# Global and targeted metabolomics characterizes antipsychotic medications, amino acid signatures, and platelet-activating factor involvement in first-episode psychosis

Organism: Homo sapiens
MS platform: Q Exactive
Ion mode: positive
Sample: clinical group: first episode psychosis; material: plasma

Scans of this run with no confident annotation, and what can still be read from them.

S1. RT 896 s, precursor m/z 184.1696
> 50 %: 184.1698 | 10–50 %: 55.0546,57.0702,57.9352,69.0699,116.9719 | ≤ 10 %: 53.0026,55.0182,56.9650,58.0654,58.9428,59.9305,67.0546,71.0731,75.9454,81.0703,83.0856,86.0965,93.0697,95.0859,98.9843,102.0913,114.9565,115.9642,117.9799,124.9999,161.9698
Tentative composition C11H22NO+. (p = 0.71).
Annotated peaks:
  53.0026 = C3HO+ (loss of C8H21N)
  55.0182 = C3H3O+ (loss of C8H19N)
  55.0546 = C4H7+ (loss of C7H15NO)
  57.0702 = C4H9+ (loss of C7H13NO)
  58.0654 = C3H8N+ (loss of C8H14O)
  67.0546 = C5H7+ (loss of C6H15NO)
  69.0699 = C5H9+ (loss of C6H13NO)
  81.0703 = C6H9+ (loss of C5H13NO)
  83.0856 = C6H11+ (loss of C5H11NO)
  86.0965 = C5H12N+ (loss of C6H10O)
  93.0697 = C7H9+ (loss of C4H13NO)
  95.0859 = C7H11+ (loss of C4H11NO)
  102.0913 = C5H12NO+ (loss of C6H10)
  184.1698 = precursor

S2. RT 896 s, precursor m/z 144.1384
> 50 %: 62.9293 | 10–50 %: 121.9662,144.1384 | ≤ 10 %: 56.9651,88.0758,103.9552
Tentative composition C8H18NO+. This spectrum alone may not be enough to confirm it. Some main peaks are unassigned, so the spectrum may be mixed.

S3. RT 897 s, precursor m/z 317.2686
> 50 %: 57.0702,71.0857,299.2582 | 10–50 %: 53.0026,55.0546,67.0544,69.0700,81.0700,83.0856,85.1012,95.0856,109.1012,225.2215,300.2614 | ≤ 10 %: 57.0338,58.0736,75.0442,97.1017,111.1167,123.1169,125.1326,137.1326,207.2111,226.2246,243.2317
Tentatively the lipid MG 15:0 (C18H36O4, [M+H]+). (p = 0.68).
Annotated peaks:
  53.0026 = C3HO+
  55.0546 = C4H7+
  57.0338 = C3H5O+
  57.0702 = C4H9+
  67.0544 = C5H7+
  69.0700 = C5H9+
  71.0857 = C5H11+
  75.0442 = C3H7O2+
  81.0700 = C6H9+
  83.0856 = C6H11+
  85.1012 = C6H13+
  95.0856 = C7H11+
  97.1017 = C7H13+
  109.1012 = C8H13+
  111.1167 = C8H15+
  123.1169 = C9H15+ (loss of C9H22O4)
  225.2215 = C15H29O+ (loss of C3H8O3)
  243.2317 = C15H31O2+ (loss of C3H6O2)
  299.2582 = C18H35O3+ (loss of H2O)

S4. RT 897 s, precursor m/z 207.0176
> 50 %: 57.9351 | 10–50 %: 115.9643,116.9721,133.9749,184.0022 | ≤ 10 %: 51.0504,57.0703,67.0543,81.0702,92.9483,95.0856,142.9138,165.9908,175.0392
Reads as inorganic or metal-containing ion. (p = 0.80)

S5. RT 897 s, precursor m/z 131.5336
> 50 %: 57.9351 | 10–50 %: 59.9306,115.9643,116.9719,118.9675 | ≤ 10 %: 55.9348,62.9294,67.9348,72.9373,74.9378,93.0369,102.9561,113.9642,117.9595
Reads as inorganic or metal-containing ion. (p = 0.80)

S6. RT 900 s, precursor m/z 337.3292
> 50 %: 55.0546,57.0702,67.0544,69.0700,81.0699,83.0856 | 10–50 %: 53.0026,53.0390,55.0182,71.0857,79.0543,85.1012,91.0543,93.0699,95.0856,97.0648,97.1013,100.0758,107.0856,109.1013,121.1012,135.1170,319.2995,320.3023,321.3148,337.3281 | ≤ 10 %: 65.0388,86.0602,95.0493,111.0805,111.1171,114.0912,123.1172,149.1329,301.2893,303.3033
Tentative composition C22H42NO+. The selected precursor is its M+1 isotope peak. (p = 0.62)

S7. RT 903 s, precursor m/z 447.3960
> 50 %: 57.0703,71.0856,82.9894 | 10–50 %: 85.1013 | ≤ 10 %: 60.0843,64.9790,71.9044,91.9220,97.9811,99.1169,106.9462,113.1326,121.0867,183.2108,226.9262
C26H56O3P+; most likely C26H55O3P as [M+H]+. No structure assigned. (p = 0.87).
Annotated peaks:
  57.0703 = C4H9+
  71.0856 = C5H11+
  82.9894 = H4O3P+
  85.1013 = C6H13+
  99.1169 = C7H15+
  113.1326 = C8H17+
  183.2108 = C13H27+
Candidates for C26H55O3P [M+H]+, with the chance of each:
  ditridecyl hydrogen phosphite, CCCCCCCCCCCCCOP(O)OCCCCCCCCCCCCC (30%)
  bis(11-methyldodecyl) hydrogen phosphite, CC(C)CCCCCCCCCCOP(O)OCCCCCCCCCCC(C)C (7%)
  octyl bis(3,5,5-trimethylhexyl) phosphite, CCCCCCCCOP(OCCC(C)CC(C)(C)C)OCCC(C)CC(C)(C)C (4%)
  decyl dioctyl phosphite, CCCCCCCCCCOP(OCCCCCCCC)OCCCCCCCC (4%)
  CC(C)CCCCCCCOP(OCCCCCC(C)C)OCCCCCC(C)C (in silico) (3%)
  other (52%)

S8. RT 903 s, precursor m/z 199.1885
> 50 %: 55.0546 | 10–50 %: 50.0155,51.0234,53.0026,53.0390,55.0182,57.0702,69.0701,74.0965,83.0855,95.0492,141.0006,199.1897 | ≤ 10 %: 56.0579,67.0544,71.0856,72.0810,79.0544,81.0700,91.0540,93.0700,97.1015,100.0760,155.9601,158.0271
C12H24NO+; most likely C12H23NO as [M+H]+. No structure assigned. The selected precursor is its M+1 isotope peak. (p = 0.92)

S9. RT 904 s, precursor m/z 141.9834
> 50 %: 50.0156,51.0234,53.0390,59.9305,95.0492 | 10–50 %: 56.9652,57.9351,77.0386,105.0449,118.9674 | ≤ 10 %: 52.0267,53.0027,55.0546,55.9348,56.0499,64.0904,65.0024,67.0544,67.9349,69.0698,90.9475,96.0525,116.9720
No confident formula. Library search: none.

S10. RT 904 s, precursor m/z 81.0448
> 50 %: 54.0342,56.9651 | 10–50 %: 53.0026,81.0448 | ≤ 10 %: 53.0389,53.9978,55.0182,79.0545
Tentatively Pyrazine, c1cnccn1 (C4H4N2, [M+H]+).

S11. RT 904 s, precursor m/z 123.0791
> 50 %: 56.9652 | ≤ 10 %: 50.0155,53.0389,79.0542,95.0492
Small ions: 95.0492 C6H7O+, 79.0542 C6H7+, 53.0389 C4H5+. No confident formula. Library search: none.

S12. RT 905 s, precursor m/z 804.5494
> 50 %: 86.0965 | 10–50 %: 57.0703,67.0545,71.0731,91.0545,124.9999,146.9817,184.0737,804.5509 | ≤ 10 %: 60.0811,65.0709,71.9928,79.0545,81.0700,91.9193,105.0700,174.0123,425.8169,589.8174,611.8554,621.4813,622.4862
C46H79NO8P+; most likely C46H78NO8P as [M+H]+. No structure assigned. Likely class: Glycerophospholipids. This scan alone may not settle the call. (p = 0.85).
Annotated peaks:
  57.0703 = C4H9+
  60.0811 = C3H10N+
  67.0545 = C5H7+
  79.0545 = C6H7+
  81.0700 = C6H9+
  86.0965 = C5H12N+
  91.0545 = C7H7+
  105.0700 = C8H9+
  124.9999 = C2H6O4P+
  184.0737 = C5H15NO4P+
  622.4862 = C40H64NO4+ (loss of C6H15O4P)
  804.5509 = precursor

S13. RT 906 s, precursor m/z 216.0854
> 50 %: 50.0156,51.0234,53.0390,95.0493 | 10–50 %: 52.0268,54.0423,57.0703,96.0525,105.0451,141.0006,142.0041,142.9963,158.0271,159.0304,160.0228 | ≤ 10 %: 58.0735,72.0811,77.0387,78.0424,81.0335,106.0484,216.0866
Losses from the precursor: C4H8 to 160.0228. Small ions: 105.0451 C6H5N2+, 95.0493 C6H7O+, 57.0703 C4H9+, 53.0390 C4H5+, 51.0234 C4H3+. No confident formula. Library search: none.

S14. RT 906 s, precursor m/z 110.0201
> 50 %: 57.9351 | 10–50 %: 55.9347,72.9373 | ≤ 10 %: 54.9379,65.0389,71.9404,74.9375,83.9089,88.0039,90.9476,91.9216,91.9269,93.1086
Reads as inorganic or metal-containing ion. (p = 0.80)

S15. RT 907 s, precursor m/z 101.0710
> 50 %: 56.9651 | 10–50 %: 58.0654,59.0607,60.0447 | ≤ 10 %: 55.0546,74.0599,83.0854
The ion is C4H9N2O+. Some main peaks are unassigned, so the spectrum may be mixed.
